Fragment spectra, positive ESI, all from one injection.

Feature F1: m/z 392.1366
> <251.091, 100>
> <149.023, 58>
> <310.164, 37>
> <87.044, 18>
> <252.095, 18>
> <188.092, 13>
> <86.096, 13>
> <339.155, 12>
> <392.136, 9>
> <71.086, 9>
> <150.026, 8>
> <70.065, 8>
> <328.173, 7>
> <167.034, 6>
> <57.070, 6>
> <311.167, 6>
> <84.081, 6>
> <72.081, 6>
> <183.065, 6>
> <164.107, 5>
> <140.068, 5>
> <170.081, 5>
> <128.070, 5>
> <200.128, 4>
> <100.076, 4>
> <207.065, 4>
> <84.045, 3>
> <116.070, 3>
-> Low-mass fragments fit 87.044 C4H7O2+, 86.096 C5H12N+, 84.081 C5H10N+, 72.081 C4H10N+, 71.086 C5H11+, 70.065 C4H8N+, 57.070 C4H9+. tR 27 s.

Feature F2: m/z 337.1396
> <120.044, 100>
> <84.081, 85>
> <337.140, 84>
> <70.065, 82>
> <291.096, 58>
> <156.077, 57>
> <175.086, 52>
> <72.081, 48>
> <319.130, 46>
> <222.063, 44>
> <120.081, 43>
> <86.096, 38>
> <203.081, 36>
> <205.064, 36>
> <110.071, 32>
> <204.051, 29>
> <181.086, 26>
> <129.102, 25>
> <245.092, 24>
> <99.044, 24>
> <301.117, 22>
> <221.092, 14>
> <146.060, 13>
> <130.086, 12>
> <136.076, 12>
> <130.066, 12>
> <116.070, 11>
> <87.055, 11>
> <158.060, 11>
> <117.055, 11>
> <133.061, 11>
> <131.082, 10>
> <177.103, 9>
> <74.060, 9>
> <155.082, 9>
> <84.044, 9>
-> Neutral losses: H2O to 319.130, 2 H2O to 301.117, C6H10O5 to 175.086. Main product ions: 120.044 C7H6NO+, 84.081 C5H10N+, 70.065 C4H8N+. Ion formula probably C16H21N2O6+. tR 35 s.

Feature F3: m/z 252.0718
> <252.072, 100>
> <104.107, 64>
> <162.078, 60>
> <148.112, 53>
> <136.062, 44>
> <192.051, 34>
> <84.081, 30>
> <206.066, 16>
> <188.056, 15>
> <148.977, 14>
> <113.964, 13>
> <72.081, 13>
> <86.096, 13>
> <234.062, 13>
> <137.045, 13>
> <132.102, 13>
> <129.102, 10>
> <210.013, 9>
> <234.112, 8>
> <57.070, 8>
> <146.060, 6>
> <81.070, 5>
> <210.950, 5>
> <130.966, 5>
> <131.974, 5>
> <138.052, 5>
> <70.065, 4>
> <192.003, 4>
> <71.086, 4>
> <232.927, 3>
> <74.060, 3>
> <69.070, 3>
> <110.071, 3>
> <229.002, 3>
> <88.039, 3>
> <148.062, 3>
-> Neutral losses: H2O to 234.062, CH2O2 to 206.066, C2H4O2 to 192.051, CH2O2 + H2O to 188.056. C9H10N5O4+; most likely C9H9N5O4 as [M+H]+. No structure assigned. tR 43 s.

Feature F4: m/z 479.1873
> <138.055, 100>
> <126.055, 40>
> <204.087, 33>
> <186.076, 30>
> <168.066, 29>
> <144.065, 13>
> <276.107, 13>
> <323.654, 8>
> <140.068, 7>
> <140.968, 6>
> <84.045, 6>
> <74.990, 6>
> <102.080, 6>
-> Neutral losses: C8H13NO5 to 276.107. Main product ions: 204.087 C8H14NO5+, 186.076 C8H12NO4+, 138.055 C7H8NO2+, 126.055 C6H8NO2+. Likely (NAG)(NAM)-None, CC(=O)NC1C(OC2C(CO)OC(O)C(NC(C)=O)C2OC(C)C(=O)O)OC(CO)C(O)C1O or a close isomer (C19H32N2O13, [M+H-H2O]+). Likely class: Organooxygen compounds. tR 55 s.
Possible structures (probability): (NAG)(NAM)-None, CC(=O)NC1C(OC2C(CO)OC(O)C(NC(C)=O)C2OC(C)C(=O)O)OC(CO)C(O)C1O as [M+H-H2O]+ 48%; (NAG)(anNAM)-None, CC(=O)NC1C(OC2C3COC(O3)C(NC(C)=O)C2OC(C)C(=O)O)OC(CO)C(O)C1O as [M+H]+ 7%; beta-MurNAc-(1->4)-GlcpNAc, CC(=O)NC1C(O)OC(CO)C(OC2OC(CO)C(O)C(OC(C)C(=O)O)C2NC(C)=O)C1O as [M+H-H2O]+ 7%; CC(=O)NC1C(OC(=O)C(C)OC2C(O)C(CO)OC(O)C2NC(C)=O)OC(CO)C(O)C1O as [M+H-H2O]+ 3%; none of these 35%

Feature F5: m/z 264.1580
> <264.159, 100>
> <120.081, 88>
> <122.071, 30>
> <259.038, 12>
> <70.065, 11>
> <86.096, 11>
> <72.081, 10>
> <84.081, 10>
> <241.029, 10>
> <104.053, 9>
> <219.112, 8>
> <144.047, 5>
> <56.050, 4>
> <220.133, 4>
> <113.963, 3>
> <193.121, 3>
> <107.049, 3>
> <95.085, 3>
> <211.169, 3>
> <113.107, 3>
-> Ion formula probably C15H22NO3+. tR 89 s.

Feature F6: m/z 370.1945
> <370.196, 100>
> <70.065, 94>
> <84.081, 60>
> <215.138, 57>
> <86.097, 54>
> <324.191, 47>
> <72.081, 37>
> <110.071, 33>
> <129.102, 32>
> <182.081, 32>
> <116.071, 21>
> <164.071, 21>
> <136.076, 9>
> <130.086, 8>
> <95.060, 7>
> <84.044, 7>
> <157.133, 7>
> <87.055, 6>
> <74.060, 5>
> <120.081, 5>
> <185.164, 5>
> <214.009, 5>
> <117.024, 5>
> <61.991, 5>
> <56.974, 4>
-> Neutral losses: CH2O2 to 324.191. Low-mass fragments fit 116.071 C5H10NO2+, 95.060 C5H7N2+, 87.055 C3H7N2O+, 86.097 C5H12N+, 84.081 C5H10N+, 84.044 C4H6NO+, 72.081 C4H10N+, 70.065 C4H8N+. Tentative formulas, best first: C17H28N3O6+ (score 0.24, explains 100%). tR 106 s.

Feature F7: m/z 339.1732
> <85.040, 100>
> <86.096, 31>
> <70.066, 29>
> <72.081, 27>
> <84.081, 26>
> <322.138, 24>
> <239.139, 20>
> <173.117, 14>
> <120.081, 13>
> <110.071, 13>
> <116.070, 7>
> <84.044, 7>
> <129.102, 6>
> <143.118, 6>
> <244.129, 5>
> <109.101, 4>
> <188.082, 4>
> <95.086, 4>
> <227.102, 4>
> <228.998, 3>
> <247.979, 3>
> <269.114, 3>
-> Low-mass fragments fit 120.081 C8H10N+, 116.070 C5H10NO2+, 86.096 C5H12N+, 85.040 C3H5N2O+, 84.081 C5H10N+, 84.044 C4H6NO+, 72.081 C4H10N+, 70.066 C4H8N+. Tentative formulas, best first: C17H27N2O3S+ (score 0.19, explains 83%). tR 114 s.

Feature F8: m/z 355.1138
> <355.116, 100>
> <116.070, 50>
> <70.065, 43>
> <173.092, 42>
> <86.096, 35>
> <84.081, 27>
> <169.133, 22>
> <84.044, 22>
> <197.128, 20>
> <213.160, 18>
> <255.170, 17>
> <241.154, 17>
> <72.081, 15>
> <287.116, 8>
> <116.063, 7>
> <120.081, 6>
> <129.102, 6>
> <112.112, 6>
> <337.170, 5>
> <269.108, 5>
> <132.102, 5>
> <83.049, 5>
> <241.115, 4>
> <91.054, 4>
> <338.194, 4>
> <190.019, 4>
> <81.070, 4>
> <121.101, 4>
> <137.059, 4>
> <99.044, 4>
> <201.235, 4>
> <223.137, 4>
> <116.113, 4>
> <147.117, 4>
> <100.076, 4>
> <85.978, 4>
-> Low-mass fragments fit 120.081 C8H10N+, 116.070 C5H10NO2+, 112.112 C7H14N+, 86.096 C5H12N+, 84.081 C5H10N+, 84.044 C4H6NO+, 72.081 C4H10N+, 70.065 C4H8N+. Tentative formulas, best first: C16H23N2O3S2+ (score 0.19, explains 94%). tR 131 s.

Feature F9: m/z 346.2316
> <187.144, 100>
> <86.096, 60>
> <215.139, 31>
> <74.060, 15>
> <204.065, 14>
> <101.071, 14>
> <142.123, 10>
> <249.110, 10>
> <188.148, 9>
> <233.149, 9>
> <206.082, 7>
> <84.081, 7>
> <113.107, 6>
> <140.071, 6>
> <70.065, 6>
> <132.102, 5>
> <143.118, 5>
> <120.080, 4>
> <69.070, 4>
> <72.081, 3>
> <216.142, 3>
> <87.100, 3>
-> C16H32N3O5+; most likely C16H31N3O5 as [M+H]+. No structure assigned. A better scan would help confirm this. tR 134 s.

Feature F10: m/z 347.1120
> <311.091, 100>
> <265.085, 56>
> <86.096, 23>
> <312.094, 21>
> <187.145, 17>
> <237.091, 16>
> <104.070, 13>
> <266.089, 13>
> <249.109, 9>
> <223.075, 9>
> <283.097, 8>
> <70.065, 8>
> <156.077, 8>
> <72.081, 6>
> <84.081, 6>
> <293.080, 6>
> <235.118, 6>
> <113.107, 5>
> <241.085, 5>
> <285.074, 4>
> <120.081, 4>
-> Neutral losses: 2 H2O to 311.091. Low-mass fragments fit 113.107 C6H13N2+, 104.070 C4H10NO2+, 86.096 C5H12N+, 84.081 C5H10N+, 72.081 C4H10N+, 70.065 C4H8N+. tR 140 s.

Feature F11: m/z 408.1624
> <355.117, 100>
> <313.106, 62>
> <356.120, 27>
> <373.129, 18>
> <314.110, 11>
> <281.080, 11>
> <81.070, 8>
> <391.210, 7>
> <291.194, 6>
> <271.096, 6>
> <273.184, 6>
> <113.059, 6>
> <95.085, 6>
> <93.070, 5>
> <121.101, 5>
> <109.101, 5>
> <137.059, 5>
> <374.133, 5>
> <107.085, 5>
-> C20H26NO8+; most likely C20H22O8 as [M+NH4]+. No structure assigned. tR 180 s.
Possible structures for C20H22O8 [M+NH4]+ (probability): COc1cc(CCC(=O)O)cc(-c2cc(CCC(=O)O)cc(OC)c2O)c1O 43%; COc1ccc(-c2c(C(=O)O)cc(OC)c(OC)c2OC)c(CCC(=O)O)c1 5%; none of these 52%

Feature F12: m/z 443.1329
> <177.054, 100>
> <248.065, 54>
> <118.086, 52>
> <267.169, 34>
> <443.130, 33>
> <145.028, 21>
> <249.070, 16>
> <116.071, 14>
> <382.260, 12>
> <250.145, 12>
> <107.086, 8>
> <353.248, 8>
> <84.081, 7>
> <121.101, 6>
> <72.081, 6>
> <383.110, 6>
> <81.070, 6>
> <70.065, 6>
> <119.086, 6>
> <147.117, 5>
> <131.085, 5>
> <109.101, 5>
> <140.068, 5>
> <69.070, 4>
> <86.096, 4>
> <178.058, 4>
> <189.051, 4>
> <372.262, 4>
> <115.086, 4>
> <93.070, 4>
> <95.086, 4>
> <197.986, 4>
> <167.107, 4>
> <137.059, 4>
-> C21H24NaO9+; most likely C21H24O9 as [M+Na]+. No structure assigned. A better scan would help confirm this. tR 182 s.

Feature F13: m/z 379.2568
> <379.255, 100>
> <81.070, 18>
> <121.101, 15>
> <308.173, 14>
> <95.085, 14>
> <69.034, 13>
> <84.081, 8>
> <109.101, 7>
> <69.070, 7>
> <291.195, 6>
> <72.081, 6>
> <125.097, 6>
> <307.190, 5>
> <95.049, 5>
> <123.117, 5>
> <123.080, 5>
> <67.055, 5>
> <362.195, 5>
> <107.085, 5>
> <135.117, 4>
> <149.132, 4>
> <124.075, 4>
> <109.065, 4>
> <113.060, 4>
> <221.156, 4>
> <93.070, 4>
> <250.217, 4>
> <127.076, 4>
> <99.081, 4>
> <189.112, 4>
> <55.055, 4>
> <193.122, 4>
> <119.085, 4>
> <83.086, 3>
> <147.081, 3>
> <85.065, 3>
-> Neutral losses: C5H7NO3 to 250.217. Low-mass fragments fit 123.117 C9H15+, 109.101 C8H13+, 95.085 C7H11+, 84.081 C5H10N+, 81.070 C6H9+, 72.081 C4H10N+, 69.070 C5H9+, 67.055 C5H7+. Tentative formulas, best first: C21H35N2O4+ (score 0.20, explains 96%). tR 191 s.

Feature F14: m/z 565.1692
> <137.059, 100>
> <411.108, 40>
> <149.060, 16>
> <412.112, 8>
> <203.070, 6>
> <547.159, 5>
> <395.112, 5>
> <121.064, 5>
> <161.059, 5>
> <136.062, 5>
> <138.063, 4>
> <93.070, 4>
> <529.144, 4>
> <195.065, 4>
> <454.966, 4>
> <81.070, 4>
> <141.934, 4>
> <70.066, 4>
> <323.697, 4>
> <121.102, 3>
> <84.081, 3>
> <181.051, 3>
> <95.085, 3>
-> Tentative formulas, best first: C25H29N2O13+ (score 0.11, explains 90%). tR 196 s.

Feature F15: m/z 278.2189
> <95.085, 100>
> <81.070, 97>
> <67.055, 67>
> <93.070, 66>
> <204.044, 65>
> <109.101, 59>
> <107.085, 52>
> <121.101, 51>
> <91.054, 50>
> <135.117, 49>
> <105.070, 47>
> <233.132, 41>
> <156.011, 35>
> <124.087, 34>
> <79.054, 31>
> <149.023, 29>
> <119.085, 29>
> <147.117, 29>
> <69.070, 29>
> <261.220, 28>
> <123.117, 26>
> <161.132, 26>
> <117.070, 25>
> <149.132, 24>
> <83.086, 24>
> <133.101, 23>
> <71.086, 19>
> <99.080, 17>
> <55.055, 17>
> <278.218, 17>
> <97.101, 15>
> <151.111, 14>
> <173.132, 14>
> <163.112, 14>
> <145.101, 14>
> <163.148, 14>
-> Low-mass fragments fit 123.117 C9H15+, 109.101 C8H13+, 95.085 C7H11+, 83.086 C6H11+, 81.070 C6H9+, 71.086 C5H11+, 69.070 C5H9+, 67.055 C5H7+. tR 222 s.

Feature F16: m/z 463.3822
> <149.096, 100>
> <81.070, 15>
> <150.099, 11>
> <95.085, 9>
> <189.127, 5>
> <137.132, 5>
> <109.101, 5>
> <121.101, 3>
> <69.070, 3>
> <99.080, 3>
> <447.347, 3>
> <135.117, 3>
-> Assigned ions: 189.127 C13H17O+, 149.096 C10H13O+, 137.132 C10H17+, 109.101 C8H13+, 95.085 C7H11+, 81.070 C6H9+. C29H51O4+; most likely C29H50O4 as [M+H]+. No structure assigned. tR 306 s.

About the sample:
Source: Mus musculus
Mass spectrometer: Q Exactive
Preparation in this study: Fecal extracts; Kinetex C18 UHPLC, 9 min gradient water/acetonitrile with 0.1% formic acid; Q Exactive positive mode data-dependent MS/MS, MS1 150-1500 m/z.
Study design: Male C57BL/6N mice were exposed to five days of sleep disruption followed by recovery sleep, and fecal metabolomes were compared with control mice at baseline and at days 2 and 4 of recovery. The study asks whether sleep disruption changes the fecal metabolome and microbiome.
Run details: strain: C57BL/6N; method: C18 UHPLC, Q Exactive, positive mode; material: feces
Dataset: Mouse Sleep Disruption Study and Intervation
Keywords: Sleep Disruption
